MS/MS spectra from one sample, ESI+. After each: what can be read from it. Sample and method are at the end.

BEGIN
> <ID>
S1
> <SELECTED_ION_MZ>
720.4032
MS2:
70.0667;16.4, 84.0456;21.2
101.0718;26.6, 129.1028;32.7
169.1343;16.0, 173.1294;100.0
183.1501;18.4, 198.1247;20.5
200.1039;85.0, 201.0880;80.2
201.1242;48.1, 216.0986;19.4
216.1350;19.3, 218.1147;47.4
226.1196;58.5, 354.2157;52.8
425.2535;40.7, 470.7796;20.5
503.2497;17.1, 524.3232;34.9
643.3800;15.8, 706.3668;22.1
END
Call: Fragments with one fitting formula: 169.1343 C9H17N2O+, 129.1028 C6H13N2O+, 101.0718 C4H9N2O+. Eluted at 3.4 min.

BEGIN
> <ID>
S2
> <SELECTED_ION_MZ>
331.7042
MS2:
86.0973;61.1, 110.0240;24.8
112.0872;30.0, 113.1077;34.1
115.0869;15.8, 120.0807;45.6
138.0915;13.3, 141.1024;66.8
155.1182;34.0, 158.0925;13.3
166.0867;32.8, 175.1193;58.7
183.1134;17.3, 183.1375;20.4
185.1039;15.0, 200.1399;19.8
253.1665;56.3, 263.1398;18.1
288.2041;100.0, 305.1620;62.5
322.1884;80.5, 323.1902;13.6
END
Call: Fragments with one fitting formula: 120.0807 C8H10N+, 115.0869 C5H11N2O+, 113.1077 C6H13N2+, 110.0240 C5H4NO2+, 86.0973 C5H12N+. Eluted at 3.5 min.

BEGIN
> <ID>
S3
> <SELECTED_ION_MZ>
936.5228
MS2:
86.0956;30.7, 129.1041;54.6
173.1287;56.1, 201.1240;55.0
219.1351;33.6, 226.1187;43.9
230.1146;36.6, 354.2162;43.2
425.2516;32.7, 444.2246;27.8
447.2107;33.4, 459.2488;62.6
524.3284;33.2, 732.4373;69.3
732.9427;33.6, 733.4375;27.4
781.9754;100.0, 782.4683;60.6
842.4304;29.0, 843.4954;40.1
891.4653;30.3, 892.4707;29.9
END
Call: Precursor loses C2H7N to 891.4653. Fragments with one fitting formula: 86.0956 C5H12N+. Eluted at 3.4 min.

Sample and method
Species: Mus musculus
Acquired on: impact
Sample: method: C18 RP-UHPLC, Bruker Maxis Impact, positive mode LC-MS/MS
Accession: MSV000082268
